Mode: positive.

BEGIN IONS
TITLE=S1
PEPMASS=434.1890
127.0860 16 C6H11N2O+
159.0581 8 C6H11N2OS+
169.0968 42 C8H13N2O2+
201.0684 37
235.0578 9
240.1703 11 C12H22N3O2+
257.1937 8
272.1443 13
289.1672 10
306.1278 12
323.1566 19 C12H27N4O2S2+
392.1783 18 C15H30N5O3S2+ (loss of C2H2O)
416.1748 9 C17H30N5O3S2+ (loss of H2O)
434.1895 100 C17H32N5O4S2+ precursor
END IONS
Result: Likely formula C17H31N5O4S2 ([M+H]+, ion C17H32N5O4S2+). tR 1.2 min.

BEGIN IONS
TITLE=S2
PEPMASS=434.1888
127.0865 19 C6H11N2O+
159.0589 8 C6H11N2OS+
169.0962 41 C8H13N2O2+
201.0690 36
235.0545 7
240.1694 6 C12H22N3O2+
257.1981 7
272.1408 7 C12H22N3O2S+
289.1695 10 C12H25N4O2S+
306.1299 8 C12H24N3O2S2+
323.1551 18
392.1784 20 C15H30N5O3S2+ (loss of C2H2O)
416.1798 8 C17H30N5O3S2+ (loss of H2O)
434.1895 100 C17H32N5O4S2+ precursor
END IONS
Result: Likely formula C17H31N5O4S2 ([M+H]+, ion C17H32N5O4S2+). A better scan would help confirm this. tR 1.8 min.

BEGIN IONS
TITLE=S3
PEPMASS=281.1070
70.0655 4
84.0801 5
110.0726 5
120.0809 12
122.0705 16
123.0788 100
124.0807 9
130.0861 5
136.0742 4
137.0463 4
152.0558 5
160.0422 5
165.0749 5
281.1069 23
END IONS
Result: Small ions: 120.0809 C8H10N+, 84.0801 C5H10N+. No confident formula. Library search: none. tR 3.1 min.

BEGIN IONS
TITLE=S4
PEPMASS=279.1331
70.0670 10
84.0804 17 C5H10N+
91.0540 26 C7H7+
110.0704 11
116.0711 34 C5H10NO2+
119.0473 17
120.0802 14 C8H10N+
123.0782 20
130.0850 10 C6H12NO2+
136.0754 100 C8H10NO+
137.0788 10
160.0767 5
195.1130 14 C10H15N2O2+ (loss of C4H4O2)
277.1577 6
END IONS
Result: Likely tyrosyl-proline, NC(Cc1ccc(O)cc1)C(=O)N1CCCC1C(=O)O or a close isomer (C14H18N2O4, [M+H]+). tR 3.2 min.
Structure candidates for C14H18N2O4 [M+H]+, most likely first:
  tyrosyl-proline, NC(Cc1ccc(O)cc1)C(=O)N1CCCC1C(=O)O (0.82)
  not listed (0.18)

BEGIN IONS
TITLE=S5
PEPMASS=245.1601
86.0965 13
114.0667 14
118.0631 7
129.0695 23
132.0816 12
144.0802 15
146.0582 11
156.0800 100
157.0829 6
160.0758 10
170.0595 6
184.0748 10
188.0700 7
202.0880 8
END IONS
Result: The ion is C10H21N4O3+. A better scan would help confirm this. Some main peaks are unassigned, so the spectrum may be mixed. tR 3.3 min.

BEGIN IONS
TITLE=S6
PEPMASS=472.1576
70.0667 7
84.0806 7 C5H10N+
86.0975 5
110.0713 11 C5H8N3+
116.0706 5 C5H10NO2+
120.0427 4
129.1021 7 C6H13N2O+
136.0743 7 C8H10NO+
161.0434 4 C6H9O5+
178.0716 100
179.0728 11
229.1203 4
295.0964 9
297.1083 8
END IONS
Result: Best ion formula, uncertain: C20H22N7O7+. Class: Carboxylic acids and derivatives. tR 3.3 min.
Structure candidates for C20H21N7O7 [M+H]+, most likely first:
  10-Formyldihydrofolate, Nc1nc2c(c(=O)[nH]1)N=C(CN(C=O)c1ccc(C(=O)NC(CCC(=O)O)C(=O)O)cc1)CN2 (0.47)
  not listed (0.53)

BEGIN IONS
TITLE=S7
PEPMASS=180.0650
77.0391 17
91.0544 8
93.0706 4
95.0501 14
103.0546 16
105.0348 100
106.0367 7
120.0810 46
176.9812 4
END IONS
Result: Likely Hippuric acid, O=C(O)CNC(=O)c1ccccc1 (C9H9NO3, [M+H]+). tR 3.3 min.

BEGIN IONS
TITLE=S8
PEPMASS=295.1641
84.0442 10 C4H6NO+
84.0811 13 C5H10N+
86.0972 13 C5H12N+
103.0548 9 C8H7+
110.0718 9
119.0498 12 C8H7O+
120.0806 100 C8H10N+
136.0747 71 C8H10NO+
144.0804 35 C10H10N+
149.1069 11 C9H13N2+
166.0885 11
186.0898 15 C12H12NO+
191.1172 38 C11H15N2O+
212.1387 8
END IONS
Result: Likely H-Tyr-Leu-OH, CC(C)CC(NC(=O)C(N)Cc1ccc(O)cc1)C(=O)O or a close isomer (C15H22N2O4, [M+H]+). tR 3.4 min.

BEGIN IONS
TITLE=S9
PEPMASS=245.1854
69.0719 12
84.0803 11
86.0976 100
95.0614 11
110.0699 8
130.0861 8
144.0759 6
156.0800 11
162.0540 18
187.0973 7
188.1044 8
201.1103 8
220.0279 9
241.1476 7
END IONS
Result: Likely formula C12H24N2O3 ([M+H]+, ion C12H25N2O3+). tR 3.4 min.

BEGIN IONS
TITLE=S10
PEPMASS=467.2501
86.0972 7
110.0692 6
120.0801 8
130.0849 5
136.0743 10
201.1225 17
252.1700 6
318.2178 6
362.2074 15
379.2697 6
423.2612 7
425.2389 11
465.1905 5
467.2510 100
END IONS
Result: Precursor loses C2H2O to 425.2389, CO2 to 423.2612. Small ions: 120.0801 C8H10N+, 86.0972 C5H12N+. Commonly read as 120.0801 (phenylalanine immonium), though other structures fit. No confident formula. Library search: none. tR 3.5 min.

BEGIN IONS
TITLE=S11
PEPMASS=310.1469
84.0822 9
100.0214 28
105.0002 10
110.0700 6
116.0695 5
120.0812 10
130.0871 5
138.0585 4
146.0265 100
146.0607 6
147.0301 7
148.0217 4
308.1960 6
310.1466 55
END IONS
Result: Candidate ion formulas, none certain: C16H24NO3S+ (65% of fragment height). The first would be C16H23NO3S as [M+H]+. If C16H24NO3S+: main product ions: 148.0217 C8H6NS+, 146.0607 C9H8NO+, 146.0265 C5H8NO2S+, 120.0812 C8H10N+, 116.0695 C5H10NO2+, 105.0002 C3H5O2S+, 100.0214 C4H6NS+. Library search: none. tR 3.5 min.

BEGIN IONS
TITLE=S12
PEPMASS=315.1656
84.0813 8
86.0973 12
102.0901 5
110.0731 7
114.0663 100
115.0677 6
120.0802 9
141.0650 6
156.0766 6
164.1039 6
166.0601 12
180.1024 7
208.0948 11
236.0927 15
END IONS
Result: Candidate ion formulas, none certain: C13H23N4O5+ (92% of fragment height). The first would be C13H22N4O5 as [M+H]+. If C13H23N4O5+: main product ions: 236.0927 C12H14NO4+, 180.1024 C10H14NO2+, 166.0601 C7H8N3O2+, 156.0766 C6H10N3O2+, 141.0650 C6H9N2O2+, 120.0802 C8H10N+, 114.0663 C4H8N3O+, 102.0901 C5H12NO+, 86.0973 C5H12N+, 84.0813 C5H10N+. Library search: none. tR 3.6 min.

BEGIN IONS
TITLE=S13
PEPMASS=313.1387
114.0662 27
136.0384 30 C7H6NO2+
150.0552 14 C8H8NO2+
164.1047 33
180.0995 16
208.0952 95 C11H14NO3+
210.1109 38 C11H16NO3+
223.1077 12 C11H15N2O3+ (loss of C3H6O3)
235.1069 19 C12H15N2O3+ (loss of C2H6O3)
236.0924 100 C12H14NO4+ (loss of C2H7NO2)
237.0960 13
250.1072 27 C13H16NO4+ (loss of CH5NO2)
260.0897 30 C14H14NO4+ (loss of 2 H2O + NH3)
278.1034 38 C14H16NO5+ (loss of H2O + NH3)
END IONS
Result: Likely formula C14H20N2O6 ([M+H]+, ion C14H21N2O6+). tR 3.6 min.

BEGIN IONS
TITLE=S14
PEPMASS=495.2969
100.0756 4 C5H10NO+
112.1116 7 C7H14N+
129.1385 5 C7H17N2+
155.1175 11 C8H15N2O+
225.0902 8 C15H13O2+
253.0856 4 C16H13O3+
350.1744 5 C22H24NO3+
421.2126 11 C25H29N2O4+ (loss of C3H10N2)
452.2546 8 C26H34N3O4+ (loss of C2H5N)
466.2703 29 C27H36N3O4+ (loss of CH3N)
467.2739 9
478.2709 13 C28H36N3O4+ (loss of NH3)
479.2736 4
495.2971 100 C28H39N4O4+ precursor
END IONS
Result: Likely formula C28H38N4O4 ([M+H]+, ion C28H39N4O4+). tR 3.6 min.
Structure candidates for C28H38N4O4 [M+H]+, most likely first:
  O=C1CC2NCCCNCCCCN(CCCN1)C(=O)CCc1ccc(O)c(c1)Oc1ccc2cc1 (in silico) (0.17)
  not listed (0.83)

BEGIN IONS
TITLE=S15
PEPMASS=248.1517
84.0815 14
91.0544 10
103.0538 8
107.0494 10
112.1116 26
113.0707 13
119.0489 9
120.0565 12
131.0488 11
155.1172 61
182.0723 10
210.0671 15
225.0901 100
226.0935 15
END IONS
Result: Small ions: 113.0707 C5H9N2O+, 112.1116 C7H14N+, 84.0815 C5H10N+. No confident formula. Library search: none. tR 3.6 min.

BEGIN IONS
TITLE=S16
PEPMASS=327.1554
114.0665 12
138.0546 12 C7H8NO2+
166.0488 20 C8H8NO3+
178.1222 38 C11H16NO+
194.0436 12 C9H8NO4+
220.1337 13 C13H18NO2+
222.1117 69 C12H16NO3+
224.1282 39 C12H18NO3+
249.1248 22
250.1075 100 C13H16NO4+ (loss of C2H7NO2)
251.1105 12
264.1228 29 C14H18NO4+ (loss of CH5NO2)
274.1088 41
292.1171 30 C15H18NO5+ (loss of H2O + NH3)
END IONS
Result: Likely formula C15H22N2O6 ([M+H]+, ion C15H23N2O6+). tR 4.0 min.

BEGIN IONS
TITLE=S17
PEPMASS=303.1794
105.0699 6 C8H9+
115.0747 20 C6H11O2+
119.0852 49 C9H11+
120.0885 6
121.1013 13 C9H13+
133.1003 7 C10H13+
159.1163 100 C12H15+
160.1196 12
161.0950 7 C11H13O+
161.1313 19 C12H17+
163.1113 11 C11H15O+
175.1485 8 C13H19+
203.1420 37 C14H19O+
221.1544 8 C14H21O2+ (loss of CH6O4)
END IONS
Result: Likely formula C15H26O6 ([M+H]+, ion C15H27O6+). tR 4.0 min.

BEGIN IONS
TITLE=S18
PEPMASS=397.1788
136.0771 7
145.1026 4
148.0744 11 C9H10NO+
176.1065 15 C11H14NO+
177.1106 5
180.0991 4
192.1404 11 C9H22NOS+
193.1390 4
216.1368 13 C14H18NO+
234.1481 100 C14H20NO2+
235.1509 12
342.2458 4
377.2794 6
395.2357 6
END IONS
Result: Best ion formula, uncertain: C19H29N2O5S+. tR 4.3 min.

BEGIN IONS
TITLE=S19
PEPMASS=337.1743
95.0859 4 C7H11+
110.0692 5
124.0751 5 C7H10NO+
130.0649 6 C9H8N+
136.0744 29 C8H10NO+
137.0765 5
138.0942 4
140.0697 5 C7H10NO2+
159.1146 4
164.0698 100 C9H10NO2+
165.0747 7
182.0804 21 C9H12NO3+
319.2053 5
321.2206 5
END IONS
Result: Best ion formula, uncertain: C17H25N2O5+. tR 4.3 min.

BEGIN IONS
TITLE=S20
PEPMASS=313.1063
107.0484 20 C7H7O+
145.0627 10
173.0601 14 C11H9O2+
207.0803 13 C15H11O+
210.0669 11
221.0952 32 C16H13O+ (loss of C2H4O4)
225.0900 39 C15H13O2+ (loss of C3H4O3)
239.1061 10 C16H15O2+ (loss of C2H2O3)
249.0901 52 C17H13O2+ (loss of CH2O2 + H2O)
250.0928 11
267.1005 100 C17H15O3+ (loss of CH2O2)
268.1045 13
277.0861 29 C18H13O3+ (loss of 2 H2O)
295.0952 22 C18H15O4+ (loss of H2O)
END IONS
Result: Likely formula C18H16O5 ([M+H]+, ion C18H17O5+). tR 4.4 min.

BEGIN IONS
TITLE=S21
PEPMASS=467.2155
84.0817 12 C5H10N+
86.0959 14 C5H12N+
110.0700 45
120.0804 13 C8H10N+
130.0845 12 C6H12NO2+
156.0764 68
157.0796 11
235.1418 7
420.2891 9
464.2206 12
464.2697 12
465.2414 11
465.2903 12
467.2159 100 C24H32N2NaO6+ precursor
END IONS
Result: Likely formula C24H32N2O6 ([M+Na]+, ion C24H32N2NaO6+). Another ion of the same compound would help confirm this. tR 4.4 min.

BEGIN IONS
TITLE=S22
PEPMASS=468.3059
110.0708 50 C5H8N3+
120.0805 7 C8H10N+
156.0759 100 C6H10N3O2+
157.0799 6
166.0863 7 C9H12NO2+
285.1614 7
344.1716 30
345.1811 30
346.1877 7
422.3037 10
465.2029 11
466.1990 6
466.2919 24
468.3059 60 C24H42N3O6+ precursor
END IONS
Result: Best ion formula, uncertain: C24H42N3O6+. Another ion of the same compound would help confirm this. tR 4.5 min.

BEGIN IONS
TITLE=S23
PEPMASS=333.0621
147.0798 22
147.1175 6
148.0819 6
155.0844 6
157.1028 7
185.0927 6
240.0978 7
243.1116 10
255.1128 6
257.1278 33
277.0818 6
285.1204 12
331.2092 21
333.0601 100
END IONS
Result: The ion is C12H14N4NaO4S+. Another ion of the same compound would help confirm this. tR 4.6 min.

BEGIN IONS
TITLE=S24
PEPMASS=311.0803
92.0497 24 C6H6N+ (*c1ccc(N)cc1)
108.0441 40 C6H6NO+
127.0498 4
141.0525 4
154.0603 12 C6H8N3O2+ (*Nc1cc(OC)nc(OC)n1)
155.0678 7
156.0109 38 C6H6NO2S+ (*S(=O)(=O)c1ccc(N)cc1)
156.0761 100 C6H10N3O2+ (*Nc1cc(OC)nc(OC)n1)
157.0786 6
173.0578 8
218.0223 7 C6H8N3O4S+ (*S(=O)(=O)Nc1cc(OC)nc(OC)n1)
230.0793 5
245.1024 12 C12H13N4O2+ (loss of H2O2S)
311.0804 16 C12H15N4O4S+ precursor
END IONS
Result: Likely Sulfadimethoxine, COc1cc(NS(=O)(=O)c2ccc(N)cc2)nc(OC)n1 (C12H14N4O4S, [M+H]+). tR 4.6 min.
Structure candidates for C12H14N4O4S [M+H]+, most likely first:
  Sulfadimethoxine, COc1cc(NS(=O)(=O)c2ccc(N)cc2)nc(OC)n1 (0.79)
  sulphamoprine, COc1cc(OC)nc(NS(=O)(=O)c2ccc(N)cc2)n1 (0.09)
  Sulfadoxine, COc1ncnc(NS(=O)(=O)c2ccc(N)cc2)c1OC (0.05)
  not listed (0.07)

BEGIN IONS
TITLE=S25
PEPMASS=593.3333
271.1426 1
285.1595 1
343.1648 88 C19H23N2O4+
344.1719 100
345.1757 21
346.1782 3
466.2332 4
467.2412 4
468.2493 21
469.2556 19 C28H37O6+
470.2612 6
471.2645 1
591.3183 10
593.3339 38 C33H45N4O6+ precursor
END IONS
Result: Likely formula C33H44N4O6 ([M+H]+, ion C33H45N4O6+). Class: Tetrapyrroles and derivatives. tR 4.7 min.
Structure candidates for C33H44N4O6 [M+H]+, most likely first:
  CCC1=C(C)C(=O)NC1CC1=NC(=Cc2[nH]c(CC3NC(=O)C(CC)C3C)c(C)c2CCC(=O)O)C(CCC(=O)O)=C1C (in silico) (0.12)
  CCC=C(C)C(Cc1[nH]c(C=C2N=C(CC3NC(=O)C(C)=C3CC)C(C)=C2CCC(=O)O)c(CCC(=O)O)c1C)NC=O (0.04)
  not listed (0.84)

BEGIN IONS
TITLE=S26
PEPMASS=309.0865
92.0504 8 C6H6N+
108.0439 22 C6H6NO+
154.0599 6
155.0691 6
156.0106 24
156.0761 50
205.0734 6
206.0824 18
207.0891 6
235.0854 10 C15H11N2O+ (loss of C2H2O3)
245.1015 7
263.0808 100 C16H11N2O2+ (loss of CH2O2)
264.0842 14
281.0924 12 C16H13N2O3+ (loss of CO)
END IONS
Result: Likely Flazin, O=C(O)c1cc2c([nH]c3ccccc32)c(-c2ccc(CO)o2)n1 (C17H12N2O4, [M+H]+). Class: Harmala alkaloids. tR 4.7 min.
Structure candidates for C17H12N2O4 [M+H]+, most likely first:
  Flazin, O=C(O)c1cc2c([nH]c3ccccc32)c(-c2ccc(CO)o2)n1 (0.76)
  not listed (0.24)

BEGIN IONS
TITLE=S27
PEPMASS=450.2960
110.0700 36 C5H8N3+
111.0730 4
112.0870 3 C5H10N3+
136.0617 6
147.1151 3 C11H15+
156.0757 34 C6H10N3O2+
172.0827 3
285.1258 3
404.2901 29 C23H38N3O3+ (loss of CH2O2)
405.2916 11
406.2994 6
448.2353 3
448.2781 5
450.2967 100 C24H40N3O5+ precursor
END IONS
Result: Likely formula C24H39N3O5 ([M+H]+, ion C24H40N3O5+). tR 4.8 min.

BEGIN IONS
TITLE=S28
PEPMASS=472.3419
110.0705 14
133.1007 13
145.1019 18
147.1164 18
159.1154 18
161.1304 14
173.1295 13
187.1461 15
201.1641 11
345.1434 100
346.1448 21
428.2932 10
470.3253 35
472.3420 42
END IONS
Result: Small ions: 147.1164 C11H15+, 145.1019 C11H13+, 133.1007 C10H13+. No confident formula. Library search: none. tR 4.9 min.

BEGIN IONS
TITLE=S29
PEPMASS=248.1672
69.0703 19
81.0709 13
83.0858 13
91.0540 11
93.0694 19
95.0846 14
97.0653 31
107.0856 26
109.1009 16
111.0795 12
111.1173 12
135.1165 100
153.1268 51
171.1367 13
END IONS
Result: Candidate ion formulas, none certain: C12H26NO2S+ (92% of fragment height). The first would be C12H25NO2S as [M+H]+. If C12H26NO2S+: peaks explained: 171.1367 C10H19O2+, 153.1268 C10H17O+, 135.1165 C10H15+, 111.1173 C8H15+, 111.0795 C7H11O+, 109.1009 C8H13+, 107.0856 C8H11+, 97.0653 C6H9O+, 95.0846 C7H11+, 93.0694 C7H9+, 91.0540 C7H7+, 83.0858 C6H11+, 69.0703 C5H9+. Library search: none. tR 5.0 min.

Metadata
Organism: Mus musculus
Instrument: maXis
Preparation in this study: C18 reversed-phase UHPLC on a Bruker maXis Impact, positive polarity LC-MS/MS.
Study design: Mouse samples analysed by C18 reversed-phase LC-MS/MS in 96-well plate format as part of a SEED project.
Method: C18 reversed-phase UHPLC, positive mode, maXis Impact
Study: SEED - select analysis files
Keywords: SEED
